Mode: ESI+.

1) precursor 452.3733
(86.096 8)
(118.050 15)
(128.107 50)
(146.118 12)
(174.113 100) <C8H16NO3+>
(175.116 9)
(357.279 16) <C24H37O2+>
Annotation?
Best ion formula, uncertain: C27H50NO4+. This scan alone may not settle the call. Retention 5.7 min.

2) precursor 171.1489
(55.055 11) <C4H7+>
(72.045 31) <C3H6NO+>
(72.081 11) <C4H10N+>
(83.086 12) <C6H11+>
(86.097 6) <C5H12N+>
(88.953 27)
(89.071 55) <C3H9N2O+>
(100.112 100) <C6H14N+>
(109.101 11) <C8H13+>
(111.081 10) <C7H11O+>
(122.019 6)
(128.144 9) <C8H18N+>
(130.967 7)
(132.004 7)
(142.147 12)
(148.977 11)
(150.014 16)
(171.149 63) <C9H19N2O+ (precursor)>
Which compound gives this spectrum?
Likely formula C9H18N2O ([M+H]+, ion C9H19N2O+). Retention 5.7 min.

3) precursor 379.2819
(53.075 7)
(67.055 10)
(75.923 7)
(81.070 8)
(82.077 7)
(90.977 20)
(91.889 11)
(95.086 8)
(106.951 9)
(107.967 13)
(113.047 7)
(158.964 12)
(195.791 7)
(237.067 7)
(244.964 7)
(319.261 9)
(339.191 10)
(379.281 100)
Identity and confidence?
Best ion formula, uncertain: C21H40NaO4+. Another ion of the same compound would help confirm this. Retention 5.7 min.

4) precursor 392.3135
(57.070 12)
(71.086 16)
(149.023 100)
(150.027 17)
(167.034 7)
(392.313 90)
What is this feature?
Composition C22H43NNaO3+; not identified further. Another ion of the same compound would help confirm this. Retention 5.7 min.

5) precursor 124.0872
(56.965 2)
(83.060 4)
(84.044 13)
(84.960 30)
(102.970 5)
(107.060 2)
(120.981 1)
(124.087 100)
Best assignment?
Best ion formula, uncertain: C6H10N3+. This spectrum alone may not be enough to confirm it. Retention 5.7 min.

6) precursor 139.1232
(56.965 4)
(57.935 2)
(70.065 7) <C4H8N+>
(72.081 2) <C4H10N+>
(72.937 2)
(74.097 36) <C4H12N+>
(96.081 3) <C6H10N+>
(97.076 7) <C5H9N2+>
(98.096 13) <C6H12N+>
(98.961 4)
(111.055 2)
(111.092 6) <C6H11N2+>
(113.964 5)
(114.089 2)
(116.972 20)
(121.040 6)
(124.112 3)
(139.123 100) <C8H15N2+ (precursor)>
Best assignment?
Best ion formula, uncertain: C8H15N2+. This scan alone may not settle the call. Retention 5.7 min.

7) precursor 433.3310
(85.065 8) <C5H9O+>
(113.060 5) <C6H9O2+>
(147.117 6) <C11H15+>
(161.132 27) <C12H17+>
(255.211 27) <C19H27+>
(256.214 6)
(273.221 100) <C19H29O+>
(274.225 22)
(357.279 5) <C24H37O2+>
(415.321 19) <C27H43O3+>
(416.324 6)
(433.332 7) <C27H45O4+ (precursor)>
Best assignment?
[M+H]+ of C27H44O4; a weak lead is Barbourgenin, CC1C2C(CC3C4CCC5CC(O)CCC5(C)C4CCC32C)OC12CCC(CO)CO2 or something close to it. Retention 5.7 min.

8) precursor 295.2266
(67.055 44) <C5H7+>
(69.070 49) <C5H9+>
(79.054 37) <C6H7+>
(81.070 62) <C6H9+>
(93.070 65) <C7H9+>
(95.049 34) <C6H7O+>
(95.085 45) <C7H11+>
(105.070 26) <C8H9+>
(107.086 39) <C8H11+>
(109.101 26) <C8H13+>
(121.101 28) <C9H13+>
(133.102 31) <C10H13+>
(135.117 24) <C10H15+>
(147.117 27) <C11H15+>
(151.112 62) <C10H15O+>
(161.132 27) <C12H17+>
(277.216 100) <C18H29O2+>
(278.248 28)
Which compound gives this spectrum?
Likely formula C18H30O3 ([M+H]+, ion C18H31O3+). Likely class: Fatty Acyls. Retention 5.7 min.

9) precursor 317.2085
(67.055 3) <C5H7+>
(69.070 5) <C5H9+>
(79.054 4) <C6H7+>
(81.034 6) <C5H5O+>
(81.070 7) <C6H9+>
(83.086 4) <C6H11+>
(93.070 3) <C7H9+>
(95.085 7) <C7H11+>
(97.065 7) <C6H9O+>
(99.044 3) <C5H7O2+>
(101.060 4) <C5H9O2+>
(109.065 3) <C7H9O+>
(109.101 3) <C8H13+>
(113.060 3) <C6H9O2+>
(115.075 3) <C6H11O2+>
(121.101 4) <C9H13+>
(123.081 3) <C8H11O+>
(317.209 100) <C18H30NaO3+ (precursor)>
Identity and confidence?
Likely formula C18H30O3 ([M+Na]+, ion C18H30NaO3+). This scan alone may not settle the call. Retention 5.7 min.

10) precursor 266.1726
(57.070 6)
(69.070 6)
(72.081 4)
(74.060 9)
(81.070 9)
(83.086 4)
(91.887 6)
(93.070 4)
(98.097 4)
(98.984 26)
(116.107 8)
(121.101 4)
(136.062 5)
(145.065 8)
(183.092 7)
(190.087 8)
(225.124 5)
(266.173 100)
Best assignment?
By mass alone: 136.062 C5H6N5+, 116.107 C6H14NO+, 98.097 C6H12N+, 83.086 C6H11+, 81.070 C6H9+, 74.060 C3H8NO+, 72.081 C4H10N+, 69.070 C5H9+, 57.070 C4H9+. Retention 5.7 min.

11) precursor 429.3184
(115.037 35) <C3H8NaO3+>
(149.096 54) <C10H13O+>
(150.100 6)
(337.271 2) <C19H38NaO3+>
(429.319 100) <C22H46NaO6+ (precursor)>
Which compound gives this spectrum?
Likely formula C22H46O6 ([M+Na]+, ion C22H46NaO6+). Retention 5.7 min.

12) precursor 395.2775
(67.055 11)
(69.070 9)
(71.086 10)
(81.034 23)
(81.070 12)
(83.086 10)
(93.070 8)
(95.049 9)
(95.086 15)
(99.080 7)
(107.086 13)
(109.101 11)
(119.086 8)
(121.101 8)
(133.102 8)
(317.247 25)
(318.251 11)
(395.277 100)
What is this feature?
By mass alone: 133.102 C10H13+, 121.101 C9H13+, 119.086 C9H11+, 109.101 C8H13+, 107.086 C8H11+, 99.080 C6H11O+, 95.086 C7H11+, 95.049 C6H7O+, 93.070 C7H9+, 83.086 C6H11+, 81.070 C6H9+, 81.034 C5H5O+, 71.086 C5H11+, 69.070 C5H9+, 67.055 C5H7+. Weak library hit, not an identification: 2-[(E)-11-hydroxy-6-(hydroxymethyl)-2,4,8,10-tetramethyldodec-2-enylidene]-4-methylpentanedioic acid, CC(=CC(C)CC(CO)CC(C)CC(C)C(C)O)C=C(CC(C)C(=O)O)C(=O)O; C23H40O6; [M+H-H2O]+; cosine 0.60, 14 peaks. Retention 5.8 min.

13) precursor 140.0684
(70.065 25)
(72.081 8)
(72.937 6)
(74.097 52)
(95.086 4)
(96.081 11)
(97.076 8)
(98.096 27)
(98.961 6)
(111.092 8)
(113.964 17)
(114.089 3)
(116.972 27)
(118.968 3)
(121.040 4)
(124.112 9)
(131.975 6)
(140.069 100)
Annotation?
By mass alone: 72.081 C4H10N+, 70.065 C4H8N+. Retention 5.8 min.

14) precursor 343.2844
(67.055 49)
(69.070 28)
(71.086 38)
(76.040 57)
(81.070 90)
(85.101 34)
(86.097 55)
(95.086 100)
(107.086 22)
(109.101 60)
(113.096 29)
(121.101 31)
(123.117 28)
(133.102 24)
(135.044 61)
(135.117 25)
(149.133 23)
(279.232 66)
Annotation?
By mass alone: 135.117 C10H15+, 133.102 C10H13+, 123.117 C9H15+, 121.101 C9H13+, 113.096 C7H13O+, 109.101 C8H13+, 107.086 C8H11+, 95.086 C7H11+, 86.097 C5H12N+, 85.101 C6H13+, 81.070 C6H9+, 76.040 C2H6NO2+, 71.086 C5H11+, 69.070 C5H9+, 67.055 C5H7+. Retention 5.8 min.

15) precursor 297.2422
(55.055 25) <C4H7+>
(67.055 66) <C5H7+>
(69.070 52) <C5H9+>
(71.086 27) <C5H11+>
(81.070 100) <C6H9+>
(83.086 34) <C6H11+>
(93.070 30) <C7H9+>
(95.086 98) <C7H11+>
(97.101 38) <C7H13+>
(99.081 22) <C6H11O+>
(107.086 34) <C8H11+>
(109.101 64) <C8H13+>
(121.101 32) <C9H13+>
(123.117 30) <C9H15+>
(135.117 39) <C10H15+>
(183.138 38) <C11H19O2+>
(261.221 25) <C18H29O+>
(279.232 61) <C18H31O2+>
Best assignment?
Tentatively the lipid FA 18:1;O2 (C18H34O4, [M+H-H2O]+). Retention 5.8 min.

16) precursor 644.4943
(87.044 8) <C4H7O2+>
(89.060 100) <C4H9O2+>
(90.063 5)
(91.889 4)
(133.086 66) <C6H13O3+>
(177.112 10) <C8H17O4+>
What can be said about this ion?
Likely formula C32H66O11 ([M+NH4]+, ion C32H70NO11+). Retention 5.9 min.
Chance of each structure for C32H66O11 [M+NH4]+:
  CCCCCCCCCCCCOCCOCCOCCOCCOCCOCCOCCOCCOCCOCCO, p=0.37
  CC(C)CC(C)CC(CC(C)C)OCCOCCOCCOCCOCCOCCOCCOCCOCCOCCO, p=0.06
  CCCCCCCCCCC(C)OCCOCCOCCOCCOCCOCCOCCOCCOCCOCCO (in silico), p=0.04
  none of these, p=0.53

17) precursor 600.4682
(87.044 8) <C4H7O2+>
(89.060 100) <C4H9O2+>
(133.086 60) <C6H13O3+>
(177.113 11) <C8H17O4+>
(415.254 9) <C18H39O10+>
Which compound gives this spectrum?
[M+NH4]+ of C30H62O10; probably Polidocanol, CCCCCCCCCCCCOCCOCCOCCOCCOCCOCCOCCOCCOCCO or a near isomer. Likely class: Organooxygen compounds. Retention 5.9 min.
Chance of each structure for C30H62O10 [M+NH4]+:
  Polidocanol, CCCCCCCCCCCCOCCOCCOCCOCCOCCOCCOCCOCCOCCO, p=0.85
  none of these, p=0.15

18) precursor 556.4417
(87.044 4) <C4H7O2+>
(89.060 100) <C4H9O2+>
(90.063 5)
(133.086 63) <C6H13O3+>
(177.112 14) <C8H17O4+>
(371.228 18) <C16H35O9+>
Which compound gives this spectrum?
[M+NH4]+ of C28H58O9; probably Octaethylene glycol monododecyl ether, CCCCCCCCCCCCOCCOCCOCCOCCOCCOCCOCCOCCO or a near isomer. Likely class: Organooxygen compounds. Retention 5.9 min.
Chance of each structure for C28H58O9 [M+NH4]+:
  Octaethylene glycol monododecyl ether, CCCCCCCCCCCCOCCOCCOCCOCCOCCOCCOCCOCCO, p=0.74
  none of these, p=0.26

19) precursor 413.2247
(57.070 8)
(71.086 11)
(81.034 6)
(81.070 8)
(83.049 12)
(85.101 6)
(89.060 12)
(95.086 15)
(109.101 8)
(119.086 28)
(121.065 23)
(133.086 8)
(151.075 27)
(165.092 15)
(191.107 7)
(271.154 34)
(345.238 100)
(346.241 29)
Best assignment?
By mass alone: 165.092 C10H13O2+, 133.086 C6H13O3+, 121.065 C8H9O+, 119.086 C9H11+, 109.101 C8H13+, 95.086 C7H11+, 89.060 C4H9O2+, 85.101 C6H13+, 83.049 C5H7O+, 81.070 C6H9+, 81.034 C5H5O+, 71.086 C5H11+, 57.070 C4H9+. Retention 5.9 min.

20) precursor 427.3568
(57.070 5) <C4H9+>
(69.070 6) <C5H9+>
(81.070 13) <C6H9+>
(83.086 6) <C6H11+>
(89.060 5)
(95.086 10) <C7H11+>
(109.101 11) <C8H13+>
(115.037 9)
(123.117 5) <C9H15+>
(135.117 5) <C10H15+>
(137.133 4) <C10H17+>
(149.096 80) <C10H13O+>
(151.076 15) <C9H11O2+>
(165.091 100) <C10H13O2+>
(166.095 8)
(191.107 4) <C12H15O2+>
(205.123 23) <C13H17O2+>
(392.312 5)
Identity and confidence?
Likely formula C29H46O2 ([M+H]+, ion C29H47O2+). Likely class: Prenol lipids. Retention 5.9 min.
Chance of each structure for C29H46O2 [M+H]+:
  CC(C)=CCCC(C)=CCCC(C)CCCC1(C)CCc2c(C)c(O)c(C)c(C)c2O1, p=0.49
  none of these, p=0.51

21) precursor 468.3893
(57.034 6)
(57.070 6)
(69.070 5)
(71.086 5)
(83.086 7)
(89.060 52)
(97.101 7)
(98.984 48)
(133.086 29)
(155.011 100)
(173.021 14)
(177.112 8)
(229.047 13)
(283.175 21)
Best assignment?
Likely formula C24H50O7 ([M+NH4]+, ion C24H54NO7+). Some main peaks are unassigned, so the spectrum may be mixed. Retention 6.0 min.

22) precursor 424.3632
(89.060 100)
(90.063 4)
(133.086 63)
(151.097 6) <C6H15O4+>
(177.112 7)
(195.123 4) <C8H19O5+>
(239.149 50) <C10H23O6+>
(240.152 5)
Which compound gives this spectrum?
[M+NH4]+ of C22H46O6; probably Laureth-5, CCCCCCCCCCCCOCCOCCOCCOCCOCCO or a near isomer. Retention 6.0 min.
Chance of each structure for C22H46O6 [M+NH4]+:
  Laureth-5, CCCCCCCCCCCCOCCOCCOCCOCCOCCO, p=0.49
  CCCCCCCCCCC(C)OCCOCCOCCOCCOCCO, p=0.17
  CCCCCCCCCC(CC)OCCOCCOCCOCCOCCO, p=0.09
  CCCCCCCC(CCCC)OCCOCCOCCOCCOCCO, p=0.04
  none of these, p=0.21

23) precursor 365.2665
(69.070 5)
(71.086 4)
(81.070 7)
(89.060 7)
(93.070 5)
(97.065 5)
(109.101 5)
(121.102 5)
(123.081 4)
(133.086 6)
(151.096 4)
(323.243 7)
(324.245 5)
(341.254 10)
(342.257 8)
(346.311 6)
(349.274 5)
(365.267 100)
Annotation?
Best ion formula, uncertain: C20H38NaO4+. This scan alone may not settle the call. Retention 6.0 min.

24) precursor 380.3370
(89.060 100)
(90.063 5)
(107.070 8) <C4H11O3+>
(133.086 49)
(151.097 8) <C6H15O4+>
(177.112 7)
(195.123 90) <C8H19O5+>
(196.127 8)
(321.211 5)
(339.221 12)
(357.232 4)
Annotation?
[M+NH4]+ of C20H42O5; a weak lead is 3,6,9,12-Tetraoxatetracosan-1-ol, CCCCCCCCCCCCOCCOCCOCCOCCO or something close to it. Likely class: Organooxygen compounds. Retention 6.0 min.
Chance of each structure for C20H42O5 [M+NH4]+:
  3,6,9,12-Tetraoxatetracosan-1-ol, CCCCCCCCCCCCOCCOCCOCCOCCO, p=0.69
  2-[2-[2-(2-dodecan-2-yloxyethoxy)ethoxy]ethoxy]ethanol, CCCCCCCCCCC(C)OCCOCCOCCOCCO, p=0.09
  2-[2-[2-(2-dodecan-3-yloxyethoxy)ethoxy]ethoxy]ethanol, CCCCCCCCCC(CC)OCCOCCOCCOCCO, p=0.06
  none of these, p=0.16

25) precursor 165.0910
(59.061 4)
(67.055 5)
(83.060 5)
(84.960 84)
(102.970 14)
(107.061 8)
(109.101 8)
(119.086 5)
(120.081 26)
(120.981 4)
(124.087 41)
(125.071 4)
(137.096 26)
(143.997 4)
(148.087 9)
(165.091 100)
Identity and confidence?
Losses from the precursor: CO to 137.096. By mass alone: 148.087 C8H10N3+, 137.096 C9H13O+, 124.087 C6H10N3+, 120.081 C8H10N+, 119.086 C9H11+, 109.101 C8H13+, 107.061 C6H7N2+, 67.055 C5H7+. Retention 6.0 min.

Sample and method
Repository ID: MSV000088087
